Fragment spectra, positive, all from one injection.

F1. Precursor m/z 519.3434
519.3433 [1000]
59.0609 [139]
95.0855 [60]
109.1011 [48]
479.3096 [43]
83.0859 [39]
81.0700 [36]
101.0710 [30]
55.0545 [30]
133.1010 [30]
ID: Fragments with one fitting formula: 133.1010 C10H13+, 109.1011 C8H13+, 101.0710 C4H9N2O+, 95.0855 C7H11+, 83.0859 C6H11+, 81.0700 C6H9+, 59.0609 C2H7N2+, 55.0545 C4H7+. Candidate ion formulas, none certain: C29H47N2O6+ (72% of fragment height). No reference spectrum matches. Retention 5.3 min.

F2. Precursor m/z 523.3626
523.3619 [1000] (C28H52NaO7+ precursor)
211.0944 [134] (C9H16NaO4+)
481.3292 [130]
335.2562 [125] (C19H36NaO3+)
482.3347 [113]
95.0855 [87] (C7H11+)
101.0710 [49]
225.1108 [45] (C10H18NaO4+)
59.0610 [45]
123.1166 [31] (C9H15+)
ID: Best ion formula, uncertain: C28H52NaO7+. This scan alone may not settle the call. Retention 5.2 min.

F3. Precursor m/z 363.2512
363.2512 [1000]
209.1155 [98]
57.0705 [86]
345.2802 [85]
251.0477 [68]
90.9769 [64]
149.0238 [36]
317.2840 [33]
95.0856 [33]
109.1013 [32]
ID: The ion is C22H35O4+. This scan alone may not settle the call. Retention 5.2 min.

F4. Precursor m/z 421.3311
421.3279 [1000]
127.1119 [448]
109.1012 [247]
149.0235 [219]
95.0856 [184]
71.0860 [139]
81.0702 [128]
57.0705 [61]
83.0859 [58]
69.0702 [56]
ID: Fragments with one fitting formula: 127.1119 C8H15O+, 109.1012 C8H13+, 95.0856 C7H11+, 83.0859 C6H11+, 81.0702 C6H9+, 71.0860 C5H11+, 69.0702 C5H9+, 57.0705 C4H9+. Formula: undetermined. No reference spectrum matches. Retention 5.3 min.

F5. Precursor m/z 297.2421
81.0701 [1000] (C6H9+)
69.0702 [751] (C5H9+)
95.0855 [697] (C7H11+)
109.1014 [593] (C8H13+)
139.1119 [560] (C9H15O+)
67.0546 [509] (C5H7+)
83.0857 [509] (C6H11+)
107.0858 [477] (C8H11+)
121.1014 [474] (C9H13+)
265.2163 [440] (C17H29O2+ loss of CH4O)
ID: A weak lead: FA 17:2;O methyl ester, C18H32O3, [M+H]+. Retention 5.2 min.

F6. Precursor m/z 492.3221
363.1722 [1000] (C20H28O4P+)
307.1087 [619] (C16H20O4P+)
251.0466 [472] (C12H12O4P+)
419.2347 [398] (C24H36O4P+ loss of C4H11N)
475.2972 [133] (C28H44O4P+ loss of NH3)
57.0704 [110] (C4H9+)
364.1755 [97]
308.1111 [42]
ID: [M+NH4]+ of C28H43O4P; best candidate, uncertain: bis(2,4-ditert-butylphenyl) hydrogen phosphate, CC(C)(C)c1ccc(OP(=O)(O)Oc2ccc(C(C)(C)C)cc2C(C)(C)C)c(C(C)(C)C)c1. Retention 5.4 min.
Structure candidates for C28H43O4P [M+NH4]+, most likely first: bis(2,4-ditert-butylphenyl) hydrogen phosphate, CC(C)(C)c1ccc(OP(=O)(O)Oc2ccc(C(C)(C)C)cc2C(C)(C)C)c(C(C)(C)C)c1 64%; bis(2,6-ditert-butylphenyl) hydrogen phosphate, CC(C)(C)c1cccc(C(C)(C)C)c1OP(=O)(O)Oc1c(C(C)(C)C)cccc1C(C)(C)C 4%; bis(3,5-ditert-butylphenyl) hydrogen phosphate, CC(C)(C)c1cc(OP(=O)(O)Oc2cc(C(C)(C)C)cc(C(C)(C)C)c2)cc(C(C)(C)C)c1 3%; not listed 29%

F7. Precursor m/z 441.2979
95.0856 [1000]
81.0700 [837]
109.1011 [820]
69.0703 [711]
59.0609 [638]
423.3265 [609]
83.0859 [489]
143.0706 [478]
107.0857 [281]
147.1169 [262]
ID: Fragments with one fitting formula: 147.1169 C11H15+, 143.0706 C7H11O3+, 109.1011 C8H13+, 107.0857 C8H11+, 95.0856 C7H11+, 83.0859 C6H11+, 81.0700 C6H9+, 69.0703 C5H9+, 59.0609 C2H7N2+. Candidate ion formulas, none certain: C28H41O4+ (83% of fragment height). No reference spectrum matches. Retention 5.4 min.

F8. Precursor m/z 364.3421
151.0966 [1000] (C6H15O4+)
89.0598 [864]
133.0860 [126]
73.0287 [99] (C3H5O2+)
57.0703 [61] (C4H9+)
107.0703 [57] (C4H11O3+)
ID: [M+NH4]+ of C20H42O4; a weak lead is 2-[2-(2-tetradecoxyethoxy)ethoxy]ethanol, CCCCCCCCCCCCCCOCCOCCOCCO or something close to it. Likely class: Organooxygen compounds. Retention 5.4 min.
Structure candidates for C20H42O4 [M+NH4]+, most likely first: 2-[2-(2-tetradecoxyethoxy)ethoxy]ethanol, CCCCCCCCCCCCCCOCCOCCOCCO 59%; not listed 41%

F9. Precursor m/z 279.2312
95.0855 [1000] (C7H11+)
149.0235 [852]
81.0700 [782] (C6H9+)
67.0546 [677] (C5H7+)
109.1014 [512] (C8H13+)
57.0703 [500] (C4H9+)
279.2309 [491] (C18H31O2+ precursor)
80.9481 [317]
123.1170 [264] (C9H15+)
93.0700 [243] (C7H9+)
ID: A weak lead: FA 18:2;O, C18H32O3, [M+H-H2O]+. Retention 5.3 min.

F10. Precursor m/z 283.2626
57.0704 [1000] (C4H9+)
89.0597 [909]
95.0855 [882] (C7H11+)
69.0703 [760] (C5H9+)
97.1013 [744] (C7H13+)
83.0857 [709] (C6H11+)
71.0859 [675] (C5H11+)
81.0701 [641] (C6H9+)
121.1014 [596] (C9H13+)
242.2477 [594]
ID: Ion C18H35O2+, likely [M+H]+ of C18H34O2; structure open. Retention 5.2 min.

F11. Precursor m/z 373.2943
81.0701 [1000] (C6H9+)
95.0856 [958] (C7H11+)
69.0702 [817] (C5H9+)
355.2605 [753]
97.1013 [743] (C7H13+)
83.0857 [707] (C6H11+)
333.1517 [685]
109.1011 [597] (C8H13+)
331.2234 [589]
263.2369 [547] (C18H31O+)
ID: Likely the lipid MG 18:1;O (C21H40O5, [M+H]+). Retention 5.1 min.

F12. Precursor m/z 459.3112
69.0702 [1000] (C5H9+)
315.2318 [660] (C21H31O2+)
83.0857 [378] (C6H11+)
125.1326 [300] (C9H17+)
57.0703 [215] (C4H9+)
127.0754 [202] (C7H11O2+)
81.0701 [101] (C6H9+)
191.1069 [101] (C12H15O2+)
95.0857 [84] (C7H11+)
245.1536 [81] (C16H21O2+)
ID: [M+H]+ of C28H42O5; a weak lead is Chaxine B, CC(C)C(C)C=CC(C)C1CCC2C(=CC(=O)OC3(C)CCC(O)CC3=O)C(=O)CCC21C or something close to it. Retention 5.1 min.
Structure candidates for C28H42O5 [M+H]+, most likely first: Chaxine B, CC(C)C(C)C=CC(C)C1CCC2C(=CC(=O)OC3(C)CCC(O)CC3=O)C(=O)CCC21C 38%; CC(C)C(C)C=CC(C)C1CCC2C(=CC(=O)OC3CCC(C)(O)C(=O)C3)C(=O)CCC21C 22%; not listed 40%

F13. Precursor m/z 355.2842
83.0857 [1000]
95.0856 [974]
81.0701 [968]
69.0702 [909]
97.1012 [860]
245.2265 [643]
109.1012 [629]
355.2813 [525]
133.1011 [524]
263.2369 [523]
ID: Fragments with one fitting formula: 133.1011 C10H13+, 109.1012 C8H13+, 97.1012 C7H13+, 95.0856 C7H11+, 83.0857 C6H11+, 81.0701 C6H9+, 69.0702 C5H9+. Formula: undetermined. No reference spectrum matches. Retention 5.1 min.

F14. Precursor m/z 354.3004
179.1431 [1000] (C12H19O+)
277.2159 [862] (C18H29O2+ loss of C3H11NO)
135.1167 [325] (C10H15+)
95.0856 [324] (C7H11+)
81.0701 [303] (C6H9+)
71.0858 [302] (C5H11+)
99.0806 [299] (C6H11O+)
308.8994 [268]
121.1012 [242] (C9H13+)
309.2420 [227] (C19H33O3+ loss of C2H7N)
ID: A weak lead: FA 20:3;O methyl ester, C21H36O3, [M+NH4]+. Retention 5.1 min.

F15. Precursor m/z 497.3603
191.1795 [1000] (C14H23+)
497.3612 [281] (C30H50NaO4+ precursor)
89.0597 [236]
95.0857 [199] (C7H11+)
273.1484 [167] (C17H21O3+)
73.0286 [163] (C3H5O2+)
291.1577 [118]
135.1170 [108] (C10H15+)
133.0861 [107]
109.1013 [99] (C8H13+)
ID: Best ion formula, uncertain: C30H50NaO4+. Another ion of the same compound would help confirm this. Retention 5.3 min.

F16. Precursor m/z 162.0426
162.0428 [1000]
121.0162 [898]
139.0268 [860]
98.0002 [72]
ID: Reads as calcium adduct ion (CaC2H10N4O2+). Retention 5.4 min.

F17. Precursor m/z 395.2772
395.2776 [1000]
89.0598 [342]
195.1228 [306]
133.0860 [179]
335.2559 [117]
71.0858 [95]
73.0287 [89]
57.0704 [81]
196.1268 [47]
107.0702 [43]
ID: Neutral losses: C2H4O2 to 335.2559. Fragments with one fitting formula: 133.0860 C6H13O3+, 107.0702 C4H11O3+, 89.0598 C4H9O2+, 73.0287 C3H5O2+, 71.0858 C5H11+, 57.0704 C4H9+. Often a marker: 133.0860 (polyethylene glycol unit), 89.0598 (polyethylene glycol unit); isomers are possible. Candidate ion formulas, none certain: C23H39O5+ (83% of fragment height). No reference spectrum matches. Retention 5.1 min.

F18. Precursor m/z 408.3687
195.1228 [1000] (C8H19O5+)
89.0598 [970]
133.0860 [478]
107.0703 [116] (C4H11O3+)
177.1126 [71]
151.0968 [69] (C6H15O4+)
57.0705 [61] (C4H9+)
71.0859 [49] (C5H11+)
69.0703 [46] (C5H9+)
196.1263 [44]
ID: [M+NH4]+ of C22H46O5; a weak lead is 2-[2-[2-(2-tetradecoxyethoxy)ethoxy]ethoxy]ethanol, CCCCCCCCCCCCCCOCCOCCOCCOCCO or something close to it. Likely class: Organooxygen compounds. Retention 5.4 min.
Structure candidates for C22H46O5 [M+NH4]+, most likely first: 2-[2-[2-(2-tetradecoxyethoxy)ethoxy]ethoxy]ethanol, CCCCCCCCCCCCCCOCCOCCOCCOCCO 63%; not listed 37%

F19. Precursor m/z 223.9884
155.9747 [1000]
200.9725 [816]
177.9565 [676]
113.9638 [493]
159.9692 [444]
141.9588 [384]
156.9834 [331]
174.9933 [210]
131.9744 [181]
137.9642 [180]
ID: Reads as inorganic or metal-containing ion. Retention 5.1 min.

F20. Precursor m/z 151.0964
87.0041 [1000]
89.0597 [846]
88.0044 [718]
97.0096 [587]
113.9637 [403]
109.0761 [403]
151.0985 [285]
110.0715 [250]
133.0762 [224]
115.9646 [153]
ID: Fragments with one fitting formula: 109.0761 C6H9N2+, 89.0597 C4H9O2+. Often a marker: 89.0597 (polyethylene glycol unit); isomers are possible. Formula: undetermined. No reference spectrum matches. Retention 5.2 min.

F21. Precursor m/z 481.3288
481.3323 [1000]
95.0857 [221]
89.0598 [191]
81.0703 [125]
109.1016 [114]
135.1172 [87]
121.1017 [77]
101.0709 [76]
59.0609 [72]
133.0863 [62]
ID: Fragments with one fitting formula: 135.1172 C10H15+, 133.0863 C6H13O3+, 121.1017 C9H13+, 109.1016 C8H13+, 101.0709 C4H9N2O+, 95.0857 C7H11+, 89.0598 C4H9O2+, 81.0703 C6H9+, 59.0609 C2H7N2+. Often a marker: 133.0863 (polyethylene glycol unit), 89.0598 (polyethylene glycol unit); isomers are possible. Formula: undetermined. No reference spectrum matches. Retention 5.2 min.

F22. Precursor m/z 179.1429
179.1432 [1000] (C12H19O+ precursor)
73.0287 [839]
95.0856 [692] (C7H11+ loss of C5H8O)
81.0703 [672] (C6H9+ loss of C6H10O)
119.0492 [573]
91.0541 [516] (C7H7+ loss of C5H12O)
67.0546 [415] (C5H7+)
155.9745 [397]
93.0700 [385] (C7H9+ loss of C5H10O)
79.0545 [377] (C6H7+)
ID: The ion is C12H19O+. Retention 5.1 min.

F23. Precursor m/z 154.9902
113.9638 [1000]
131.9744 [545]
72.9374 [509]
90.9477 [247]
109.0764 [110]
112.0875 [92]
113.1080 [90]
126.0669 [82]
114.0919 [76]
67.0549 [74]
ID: Reads as inorganic or metal-containing ion. Retention 5.2 min.

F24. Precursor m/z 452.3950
89.0598 [1000]
239.1490 [793] (C10H23O6+)
133.0860 [709]
177.1123 [107]
57.0703 [75] (C4H9+)
71.0857 [55] (C5H11+)
121.1011 [53] (C9H13+)
240.1521 [50]
447.3469 [50]
81.0699 [49] (C6H9+)
ID: Likely CCCCCCCCCCCCCCOCCOCCOCCOCCOCCO or a close isomer (C24H50O6, [M+NH4]+). Retention 5.4 min.
Structure candidates for C24H50O6 [M+NH4]+, most likely first: CCCCCCCCCCCCCCOCCOCCOCCOCCOCCO 73%; not listed 27%

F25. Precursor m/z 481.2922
481.2914 [1000] (C28H42NaO5+ precursor)
355.2243 [411] (C21H32NaO3+)
89.0598 [71]
133.0858 [51]
356.2281 [37]
283.1749 [30]
292.2231 [25]
59.0608 [24]
81.0700 [20] (C6H9+)
71.0857 [17] (C5H11+)
ID: Ion C28H42NaO5+, likely [M+Na]+ of C28H42O5; structure open. Retention 5.1 min.
Structure candidates for C28H42O5 [M+Na]+, most likely first: Chaxine B, CC(C)C(C)C=CC(C)C1CCC2C(=CC(=O)OC3(C)CCC(O)CC3=O)C(=O)CCC21C 23%; not listed 77%

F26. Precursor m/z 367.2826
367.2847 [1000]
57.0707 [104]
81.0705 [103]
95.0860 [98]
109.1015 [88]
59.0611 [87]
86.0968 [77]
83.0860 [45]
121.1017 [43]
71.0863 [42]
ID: Fragments with one fitting formula: 121.1017 C9H13+, 109.1015 C8H13+, 95.0860 C7H11+, 86.0968 C5H12N+, 83.0860 C6H11+, 81.0705 C6H9+, 71.0863 C5H11+, 59.0611 C2H7N2+, 57.0707 C4H9+. Often a marker: 86.0968 (leucine or isoleucine immonium); isomers are possible. Formula: undetermined. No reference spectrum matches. Retention 5.3 min.

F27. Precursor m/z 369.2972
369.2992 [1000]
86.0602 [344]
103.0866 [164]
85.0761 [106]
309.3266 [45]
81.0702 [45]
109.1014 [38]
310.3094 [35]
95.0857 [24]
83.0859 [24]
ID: Best ion formula, uncertain: C22H41O4+. This scan alone may not settle the call. Retention 5.4 min.

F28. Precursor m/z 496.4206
89.0598 [1000]
133.0861 [579]
283.1745 [501] (C12H27O7+)
177.1125 [190]
59.0609 [136]
95.0857 [97] (C7H11+)
109.1014 [91] (C8H13+)
81.0701 [64] (C6H9+)
ID: Ion C26H58NO7+, likely [M+NH4]+ of C26H54O7; structure open. Retention 5.4 min.
Structure candidates for C26H54O7 [M+NH4]+, most likely first: 3,6,9,12,15,18-Hexaoxadotriacontan-1-ol, CCCCCCCCCCCCCCOCCOCCOCCOCCOCCOCCO 30%; CCCCCCCCCCCCC(C)OCCOCCOCCOCCOCCOCCO (in silico) 7%; not listed 63%

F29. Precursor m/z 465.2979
465.2926 [1000]
123.0419 [447]
95.0855 [432] (C7H11+)
109.1014 [338] (C8H13+)
81.0702 [252] (C6H9+)
121.1015 [240] (C9H13+)
133.1013 [227] (C10H13+)
69.0702 [128] (C5H9+)
147.1167 [122] (C11H15+)
107.0855 [117] (C8H11+)
ID: Best ion formula, uncertain: C30H41O4+. This scan alone may not settle the call. Retention 5.3 min.

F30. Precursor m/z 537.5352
282.2785 [1000] (C18H36NO+)
281.2947 [313] (C18H37N2+)
299.3050 [262] (C18H39N2O+)
283.2816 [75]
537.5349 [50] (C34H69N2O2+ precursor)
ID: [M+H]+ of C34H68N2O2; a weak lead is N-[2-(hexadecanoylamino)ethyl]hexadecanamide, CCCCCCCCCCCCCCCC(=O)NCCNC(=O)CCCCCCCCCCCCCCC or something close to it. Likely class: Fatty Acyls. Retention 5.3 min.
Structure candidates for C34H68N2O2 [M+H]+, most likely first: N-[2-(hexadecanoylamino)ethyl]hexadecanamide, CCCCCCCCCCCCCCCC(=O)NCCNC(=O)CCCCCCCCCCCCCCC 68%; not listed 32%

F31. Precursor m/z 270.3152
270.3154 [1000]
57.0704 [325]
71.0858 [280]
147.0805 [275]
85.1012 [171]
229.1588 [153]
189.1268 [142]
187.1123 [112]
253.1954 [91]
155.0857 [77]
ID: The ion is C18H40N+. This scan alone may not settle the call. Retention 5.2 min.

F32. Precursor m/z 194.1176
194.1175 [1000] (C11H16NO2+ precursor)
135.0441 [501] (C8H7O2+ loss of C3H9N)
58.0656 [174] (C3H8N+)
89.0599 [32]
107.0490 [22] (C7H7O+ loss of C4H9NO)
ID: Ion C11H16NO2+, likely [M]+ of C11H16NO2; structure open. Retention 5.1 min.
Structure candidates for C11H16NO2 [M]+, most likely first: (4-carboxyphenyl)methyl-trimethylazanium, C[N+](C)(C)Cc1ccc(C(=O)O)cc1 57%; (3-carboxyphenyl)methyl-trimethylazanium, C[N+](C)(C)Cc1cccc(C(=O)O)c1 6%; not listed 37%

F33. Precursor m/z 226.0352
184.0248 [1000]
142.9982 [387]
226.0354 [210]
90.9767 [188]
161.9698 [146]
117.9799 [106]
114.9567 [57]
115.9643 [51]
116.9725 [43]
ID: Reads as inorganic or metal-containing ion. This scan alone may not settle the call. Retention 5.3 min.

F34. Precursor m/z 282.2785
282.2782 [1000] (C18H36NO+ precursor)
231.8997 [736]
83.0857 [652] (C6H11+)
69.0702 [616] (C5H9+)
97.1013 [507] (C7H13+)
236.8795 [504]
81.0700 [488] (C6H9+)
241.8841 [454]
259.8945 [445]
208.8838 [422]
ID: Best ion formula, uncertain: C18H36NO+. Retention 5.4 min.

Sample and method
Source given for the study: environmental samples
Mass spectrometer: Q Exactive
Preparation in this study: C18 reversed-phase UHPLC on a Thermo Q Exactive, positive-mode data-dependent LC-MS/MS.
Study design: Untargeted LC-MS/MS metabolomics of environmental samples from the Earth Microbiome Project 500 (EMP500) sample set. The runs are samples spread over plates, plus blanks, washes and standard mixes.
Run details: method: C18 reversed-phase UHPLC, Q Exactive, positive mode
Dataset: EMP 500 Metabolomics
